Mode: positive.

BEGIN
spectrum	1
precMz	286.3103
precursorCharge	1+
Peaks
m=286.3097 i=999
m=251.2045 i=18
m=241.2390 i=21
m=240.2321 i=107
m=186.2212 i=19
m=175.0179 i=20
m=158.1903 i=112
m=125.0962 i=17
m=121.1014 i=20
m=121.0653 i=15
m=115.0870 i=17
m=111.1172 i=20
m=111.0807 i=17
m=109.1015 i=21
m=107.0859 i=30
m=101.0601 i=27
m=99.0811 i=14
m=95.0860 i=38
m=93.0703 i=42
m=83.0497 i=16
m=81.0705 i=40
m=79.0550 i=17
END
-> Best ion formula, uncertain: C18H40NO+. Observed at 245 s.

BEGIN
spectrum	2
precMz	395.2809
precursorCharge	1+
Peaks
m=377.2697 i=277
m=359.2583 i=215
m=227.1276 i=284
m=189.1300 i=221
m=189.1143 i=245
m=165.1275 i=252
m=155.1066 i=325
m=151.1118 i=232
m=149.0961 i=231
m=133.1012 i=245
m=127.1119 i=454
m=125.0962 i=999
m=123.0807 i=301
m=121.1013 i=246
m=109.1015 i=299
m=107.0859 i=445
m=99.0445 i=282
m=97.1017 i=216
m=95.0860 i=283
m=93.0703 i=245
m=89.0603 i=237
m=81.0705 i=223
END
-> Best ion formula, uncertain: C23H39O5+. A better scan would help confirm this. Observed at 245 s.
Assigned peaks: 81.0705 = C6H9+ | 93.0703 = C7H9+ | 95.0860 = C7H11+ | 97.1017 = C7H13+ | 99.0445 = C5H7O2+ | 107.0859 = C8H11+ | 109.1015 = C8H13+ | 121.1013 = C9H13+ | 123.0807 = C8H11O+ | 127.1119 = C8H15O+ | 133.1012 = C10H13+ | 149.0961 = C10H13O+ | 151.1118 = C10H15O+ | 155.1066 = C9H15O2+ | 165.1275 = C11H17O+ | 227.1276 = C12H19O4+ | 359.2583 = C23H35O3+ (2 H2O lost) | 377.2697 = C23H37O4+ (H2O lost)

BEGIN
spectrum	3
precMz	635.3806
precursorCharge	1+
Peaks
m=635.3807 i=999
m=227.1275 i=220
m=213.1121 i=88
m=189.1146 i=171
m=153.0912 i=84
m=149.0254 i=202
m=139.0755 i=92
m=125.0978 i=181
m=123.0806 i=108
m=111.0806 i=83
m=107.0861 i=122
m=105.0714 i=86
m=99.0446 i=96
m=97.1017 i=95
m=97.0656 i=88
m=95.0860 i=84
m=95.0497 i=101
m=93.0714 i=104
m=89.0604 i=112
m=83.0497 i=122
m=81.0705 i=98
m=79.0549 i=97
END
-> Best ion formula, uncertain: C35H55O10+. A better scan would help confirm this. Observed at 246 s.

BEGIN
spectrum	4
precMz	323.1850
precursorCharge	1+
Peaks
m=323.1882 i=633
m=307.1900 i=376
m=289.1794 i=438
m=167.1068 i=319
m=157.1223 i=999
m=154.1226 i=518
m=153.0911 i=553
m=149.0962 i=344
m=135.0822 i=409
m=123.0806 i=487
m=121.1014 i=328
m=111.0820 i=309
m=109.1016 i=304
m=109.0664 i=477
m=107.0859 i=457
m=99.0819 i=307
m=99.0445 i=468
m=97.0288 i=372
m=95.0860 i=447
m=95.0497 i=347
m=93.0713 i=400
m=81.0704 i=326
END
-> By mass alone: 149.0962 C10H13O+, 123.0806 C8H11O+, 121.1014 C9H13+, 109.1016 C8H13+, 107.0859 C8H11+, 99.0445 C5H7O2+, 97.0288 C5H5O2+, 95.0860 C7H11+, 95.0497 C6H7O+, 81.0704 C6H9+. Observed at 247 s.

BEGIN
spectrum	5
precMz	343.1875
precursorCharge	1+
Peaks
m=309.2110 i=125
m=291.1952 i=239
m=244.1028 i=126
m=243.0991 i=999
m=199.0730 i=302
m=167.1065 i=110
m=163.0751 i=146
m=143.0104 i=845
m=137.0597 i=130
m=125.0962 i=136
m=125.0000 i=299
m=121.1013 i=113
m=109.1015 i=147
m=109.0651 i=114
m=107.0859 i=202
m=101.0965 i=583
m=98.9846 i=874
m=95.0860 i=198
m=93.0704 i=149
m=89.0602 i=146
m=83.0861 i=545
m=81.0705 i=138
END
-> Tentatively bis(2-butoxyethyl) 2-hydroxyethyl phosphate, CCCCOCCOP(=O)(OCCO)OCCOCCCC (C14H31O7P, [M+H]+). Class: Organic phosphoric acids and derivatives. Observed at 247 s.
Assigned peaks: 81.0705 = C6H9+ | 83.0861 = C6H11+ | 89.0602 = C4H9O2+ | 93.0704 = C7H9+ | 95.0860 = C7H11+ | 98.9846 = H4O4P+ | 101.0965 = C6H13O+ | 107.0859 = C8H11+ | 109.0651 = C7H9O+ | 109.1015 = C8H13+ | 121.1013 = C9H13+ | 125.0000 = C2H6O4P+ | 137.0597 = C8H9O2+ | 143.0104 = C2H8O5P+ | 163.0751 = C10H11O2+ | 167.1065 = C10H15O2+ | 199.0730 = C6H16O5P+ | 243.0991 = C8H20O6P+
Structure candidates for C14H31O7P [M+H]+, most likely first: bis(2-butoxyethyl) 2-hydroxyethyl phosphate, CCCCOCCOP(=O)(OCCO)OCCOCCCC: 57% | CCCCOCCOCCOP(=O)(O)OCCOCCCC (in silico): 5% | none of these: 38%

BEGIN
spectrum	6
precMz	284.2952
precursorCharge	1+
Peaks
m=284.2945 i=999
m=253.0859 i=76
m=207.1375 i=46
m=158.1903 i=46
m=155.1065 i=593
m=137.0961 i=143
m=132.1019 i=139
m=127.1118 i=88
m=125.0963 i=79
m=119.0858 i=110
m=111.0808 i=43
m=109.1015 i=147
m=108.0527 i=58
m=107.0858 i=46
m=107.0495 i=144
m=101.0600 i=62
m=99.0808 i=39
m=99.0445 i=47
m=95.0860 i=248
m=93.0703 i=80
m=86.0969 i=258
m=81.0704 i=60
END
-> The ion is C18H38NO+. A better scan would help confirm this. Observed at 248 s.

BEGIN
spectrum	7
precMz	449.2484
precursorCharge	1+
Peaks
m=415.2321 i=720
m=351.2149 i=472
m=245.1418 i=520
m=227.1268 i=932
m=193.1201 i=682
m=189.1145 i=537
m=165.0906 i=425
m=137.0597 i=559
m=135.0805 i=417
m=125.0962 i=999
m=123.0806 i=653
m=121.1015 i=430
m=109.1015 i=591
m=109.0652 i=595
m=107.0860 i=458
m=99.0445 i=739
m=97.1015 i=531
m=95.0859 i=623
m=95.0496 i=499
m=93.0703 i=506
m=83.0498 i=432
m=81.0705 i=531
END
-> Best ion formula, uncertain: C23H38NaO7+. A better scan would help confirm this. Observed at 249 s.
Assigned peaks: 81.0705 = C6H9+ | 83.0498 = C5H7O+ | 93.0703 = C7H9+ | 95.0496 = C6H7O+ | 95.0859 = C7H11+ | 97.1015 = C7H13+ | 99.0445 = C5H7O2+ | 107.0860 = C8H11+ | 109.0652 = C7H9O+ | 109.1015 = C8H13+ | 121.1015 = C9H13+ | 123.0806 = C8H11O+ | 135.0805 = C9H11O+ | 137.0597 = C8H9O2+ | 165.0906 = C10H13O2+ | 193.1201 = C10H18NaO2+ | 351.2149 = C18H32NaO5+ (C5H6O2 lost)

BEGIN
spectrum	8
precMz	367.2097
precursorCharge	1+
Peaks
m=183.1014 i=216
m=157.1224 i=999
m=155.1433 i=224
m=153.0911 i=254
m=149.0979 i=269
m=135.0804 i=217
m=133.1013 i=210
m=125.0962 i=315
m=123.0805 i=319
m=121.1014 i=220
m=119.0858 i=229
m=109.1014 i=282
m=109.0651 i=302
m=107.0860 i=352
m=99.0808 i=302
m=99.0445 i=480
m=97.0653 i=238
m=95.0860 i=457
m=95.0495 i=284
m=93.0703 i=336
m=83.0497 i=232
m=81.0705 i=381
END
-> Tentative formulas, best first: C20H31O6+, score 0.77. Under C20H31O6+: peaks explained: 183.1014 C10H15O3+, 157.1224 C9H17O2+, 155.1433 C10H19O+, 153.0911 C9H13O2+, 135.0804 C9H11O+, 133.1013 C10H13+, 123.0805 C8H11O+, 121.1014 C9H13+, 119.0858 C9H11+, 109.1014 C8H13+, 109.0651 C7H9O+, 107.0860 C8H11+, 99.0808 C6H11O+, 99.0445 C5H7O2+, 97.0653 C6H9O+, 95.0860 C7H11+, 95.0495 C6H7O+, 93.0703 C7H9+, 83.0497 C5H7O+, 81.0705 C6H9+. Observed at 250 s.

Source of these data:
Listed for the study as a whole: Homo sapiens, environmental samples
Instrument: Orbitrap (Q-Exactive)
Preparation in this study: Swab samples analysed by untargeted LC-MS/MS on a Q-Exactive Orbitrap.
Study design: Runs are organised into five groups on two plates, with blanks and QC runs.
This injection: material: swab
